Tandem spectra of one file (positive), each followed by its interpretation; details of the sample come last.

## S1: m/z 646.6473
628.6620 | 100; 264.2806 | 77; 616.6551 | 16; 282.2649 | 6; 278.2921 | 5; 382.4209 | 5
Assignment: Tentative composition C43H84NO2+. A better scan would help confirm this. Some main peaks are unassigned, so the spectrum may be mixed. Elutes at 1533 s.

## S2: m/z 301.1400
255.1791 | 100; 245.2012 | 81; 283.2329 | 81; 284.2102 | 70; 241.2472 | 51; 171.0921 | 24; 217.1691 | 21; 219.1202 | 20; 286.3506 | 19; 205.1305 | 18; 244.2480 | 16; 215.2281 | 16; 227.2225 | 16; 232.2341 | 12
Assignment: Tentative composition C16H22NaO4+. A better scan would help confirm this. Some main peaks are unassigned, so the spectrum may be mixed. Elutes at 1536 s.

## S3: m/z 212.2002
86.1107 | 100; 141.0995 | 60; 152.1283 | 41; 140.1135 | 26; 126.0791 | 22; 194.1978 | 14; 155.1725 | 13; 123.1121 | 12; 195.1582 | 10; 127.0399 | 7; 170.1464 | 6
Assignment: Tentative composition C13H26NO+. A better scan would help confirm this. Some main peaks are unassigned, so the spectrum may be mixed. Elutes at 1537 s.

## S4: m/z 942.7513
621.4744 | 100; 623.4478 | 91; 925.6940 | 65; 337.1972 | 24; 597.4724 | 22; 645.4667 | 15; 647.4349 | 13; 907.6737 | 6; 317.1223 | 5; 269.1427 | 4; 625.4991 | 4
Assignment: Tentative composition C61H100NO6+. A better scan would help confirm this. Elutes at 1555 s.

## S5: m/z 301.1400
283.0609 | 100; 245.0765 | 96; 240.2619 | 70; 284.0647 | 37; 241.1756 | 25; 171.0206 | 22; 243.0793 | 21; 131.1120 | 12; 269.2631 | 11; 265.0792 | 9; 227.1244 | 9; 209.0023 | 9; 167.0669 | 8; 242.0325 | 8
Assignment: Tentative composition C16H22NaO4+. Elutes at 1558 s.

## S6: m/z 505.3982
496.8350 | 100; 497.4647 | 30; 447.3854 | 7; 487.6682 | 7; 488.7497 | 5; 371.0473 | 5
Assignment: Reads as siloxane background ion. A better scan would help confirm this. Elutes at 1561 s.

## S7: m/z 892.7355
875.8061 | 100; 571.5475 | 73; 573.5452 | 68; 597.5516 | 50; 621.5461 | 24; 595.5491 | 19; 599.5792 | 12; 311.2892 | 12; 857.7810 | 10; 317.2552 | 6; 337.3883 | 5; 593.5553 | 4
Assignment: Tentative composition C57H98NO6+. Elutes at 1563 s.

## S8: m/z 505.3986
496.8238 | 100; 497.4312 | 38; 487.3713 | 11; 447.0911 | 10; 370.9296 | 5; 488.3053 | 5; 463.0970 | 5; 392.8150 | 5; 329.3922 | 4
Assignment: Reads as siloxane background ion. A better scan would help confirm this. Elutes at 1569 s.

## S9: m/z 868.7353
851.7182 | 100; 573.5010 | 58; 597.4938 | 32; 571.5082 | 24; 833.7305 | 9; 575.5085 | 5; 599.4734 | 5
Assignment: Tentative composition C55H98NO6+. Elutes at 1574 s.

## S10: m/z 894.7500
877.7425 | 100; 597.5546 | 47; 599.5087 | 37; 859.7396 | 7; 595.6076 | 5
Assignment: Tentative composition C57H100NO6+. Some main peaks are unassigned, so the spectrum may be mixed. Elutes at 1575 s.

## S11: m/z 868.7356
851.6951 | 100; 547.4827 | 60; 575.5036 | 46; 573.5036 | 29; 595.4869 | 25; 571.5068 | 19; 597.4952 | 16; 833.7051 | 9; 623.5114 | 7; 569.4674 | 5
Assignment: Ion formula C55H98NO6+; adduct and structure open. Elutes at 1582 s.

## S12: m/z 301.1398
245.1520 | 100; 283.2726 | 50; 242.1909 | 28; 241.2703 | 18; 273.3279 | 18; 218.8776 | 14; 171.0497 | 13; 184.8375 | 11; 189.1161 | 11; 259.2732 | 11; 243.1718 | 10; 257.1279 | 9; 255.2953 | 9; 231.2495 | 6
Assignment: Tentative composition C16H22NaO4+. Elutes at 1584 s.

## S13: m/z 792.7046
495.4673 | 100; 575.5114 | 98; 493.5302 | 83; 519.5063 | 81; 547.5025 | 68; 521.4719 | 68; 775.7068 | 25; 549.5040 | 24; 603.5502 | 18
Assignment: Ion formula C49H94NO6+; adduct and structure open. Elutes at 1586 s.

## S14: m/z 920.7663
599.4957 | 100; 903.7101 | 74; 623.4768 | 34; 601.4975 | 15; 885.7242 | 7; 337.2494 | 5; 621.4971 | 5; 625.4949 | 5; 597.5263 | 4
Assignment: Tentative composition C59H102NO6+. Elutes at 1590 s.

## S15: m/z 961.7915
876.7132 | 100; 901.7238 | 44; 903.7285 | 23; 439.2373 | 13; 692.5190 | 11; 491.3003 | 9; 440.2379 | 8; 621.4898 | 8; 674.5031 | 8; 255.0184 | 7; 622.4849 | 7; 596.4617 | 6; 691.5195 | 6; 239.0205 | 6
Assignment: Tentative composition C61H105N2O6+. Another ion of the same compound would help confirm this. Elutes at 1598 s.

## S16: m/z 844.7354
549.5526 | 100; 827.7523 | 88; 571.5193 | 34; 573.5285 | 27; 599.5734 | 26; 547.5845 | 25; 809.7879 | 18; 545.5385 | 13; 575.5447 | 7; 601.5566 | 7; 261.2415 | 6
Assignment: Tentative composition C53H98NO6+. Elutes at 1601 s.

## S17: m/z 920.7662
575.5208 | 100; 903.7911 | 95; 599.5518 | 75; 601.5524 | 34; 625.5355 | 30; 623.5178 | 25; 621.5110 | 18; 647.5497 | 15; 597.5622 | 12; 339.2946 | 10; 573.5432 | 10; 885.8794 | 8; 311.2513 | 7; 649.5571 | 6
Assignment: Ion C59H102NO6+, likely [M+NH4]+ of C59H98O6; structure open. Elutes at 1601 s.

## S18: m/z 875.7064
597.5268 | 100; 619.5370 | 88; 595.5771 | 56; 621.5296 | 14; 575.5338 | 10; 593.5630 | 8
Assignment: Ion formula C55H96NaO6+; adduct and structure open. A better scan would help confirm this. Elutes at 1605 s.

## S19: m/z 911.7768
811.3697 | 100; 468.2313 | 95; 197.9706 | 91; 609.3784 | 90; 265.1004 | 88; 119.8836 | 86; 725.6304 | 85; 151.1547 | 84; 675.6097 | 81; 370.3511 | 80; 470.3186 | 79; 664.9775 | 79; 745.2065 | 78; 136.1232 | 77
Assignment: Tentative composition C57H103N2O6+. Another ion of the same compound would help confirm this. Elutes at 1608 s.

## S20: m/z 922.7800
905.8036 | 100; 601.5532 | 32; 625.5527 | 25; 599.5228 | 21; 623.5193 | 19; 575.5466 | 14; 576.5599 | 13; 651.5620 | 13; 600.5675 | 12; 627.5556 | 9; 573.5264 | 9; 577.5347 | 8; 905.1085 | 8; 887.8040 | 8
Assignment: Tentative composition C59H104NO6+. Elutes at 1609 s.

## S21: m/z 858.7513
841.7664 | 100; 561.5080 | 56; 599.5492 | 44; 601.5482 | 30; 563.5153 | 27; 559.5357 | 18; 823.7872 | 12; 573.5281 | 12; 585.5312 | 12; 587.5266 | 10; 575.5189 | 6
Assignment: Ion formula C54H100NO6+; adduct and structure open. A better scan would help confirm this. Elutes at 1614 s.

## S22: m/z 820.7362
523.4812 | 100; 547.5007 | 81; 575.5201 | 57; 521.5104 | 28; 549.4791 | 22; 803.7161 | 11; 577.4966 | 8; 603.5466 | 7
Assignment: Tentative composition C51H98NO6+. A better scan would help confirm this. Elutes at 1623 s.

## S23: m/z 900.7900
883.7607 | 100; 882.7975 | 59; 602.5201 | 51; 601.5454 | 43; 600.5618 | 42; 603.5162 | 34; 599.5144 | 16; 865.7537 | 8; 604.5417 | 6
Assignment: Ion formula C57H104NO6+; adduct and structure open. The selected precursor is its M+2 isotope peak. Elutes at 1626 s.

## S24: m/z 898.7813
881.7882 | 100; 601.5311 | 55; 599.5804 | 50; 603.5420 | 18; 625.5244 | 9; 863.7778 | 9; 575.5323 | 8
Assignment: Tentative composition C57H104NO6+. Elutes at 1630 s.

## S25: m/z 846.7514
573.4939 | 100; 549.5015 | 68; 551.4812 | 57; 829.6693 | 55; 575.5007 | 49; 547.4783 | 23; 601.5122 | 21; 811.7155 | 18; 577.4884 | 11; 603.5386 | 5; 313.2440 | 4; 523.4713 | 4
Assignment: Ion formula C53H100NO6+; adduct and structure open. Elutes at 1630 s.

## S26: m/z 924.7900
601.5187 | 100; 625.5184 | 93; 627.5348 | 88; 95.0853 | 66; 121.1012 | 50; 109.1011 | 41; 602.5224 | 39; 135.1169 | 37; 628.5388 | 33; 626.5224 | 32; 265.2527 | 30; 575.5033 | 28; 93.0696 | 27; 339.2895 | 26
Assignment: Tentative composition C59H104NO6+. Elutes at 1632 s.

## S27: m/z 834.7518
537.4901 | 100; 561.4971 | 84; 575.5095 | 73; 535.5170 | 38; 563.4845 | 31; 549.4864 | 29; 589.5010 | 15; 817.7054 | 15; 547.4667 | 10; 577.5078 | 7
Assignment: Ion formula C52H100NO6+; adduct and structure open. Elutes at 1636 s.

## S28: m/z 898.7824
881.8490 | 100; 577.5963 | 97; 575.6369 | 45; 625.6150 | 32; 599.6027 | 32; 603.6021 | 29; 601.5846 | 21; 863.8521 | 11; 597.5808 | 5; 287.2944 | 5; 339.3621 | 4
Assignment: Tentative composition C57H104NO6+. Elutes at 1638 s.

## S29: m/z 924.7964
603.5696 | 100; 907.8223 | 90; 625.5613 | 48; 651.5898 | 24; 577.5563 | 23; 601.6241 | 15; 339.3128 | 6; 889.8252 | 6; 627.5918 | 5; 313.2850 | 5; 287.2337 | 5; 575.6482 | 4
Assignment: Tentative composition C59H106NO6+. A better scan would help confirm this. Elutes at 1642 s.

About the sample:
Sample origin: Homo sapiens
Instrument: LTQ Velos ETD
Preparation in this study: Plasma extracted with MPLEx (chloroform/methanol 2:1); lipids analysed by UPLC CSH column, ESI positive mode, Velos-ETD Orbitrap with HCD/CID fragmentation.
Clinical group: undiagnosed disease network participant (proband or relative)
Method: LC-MS/MS lipidomics, positive mode
Material: blood plasma
Dataset: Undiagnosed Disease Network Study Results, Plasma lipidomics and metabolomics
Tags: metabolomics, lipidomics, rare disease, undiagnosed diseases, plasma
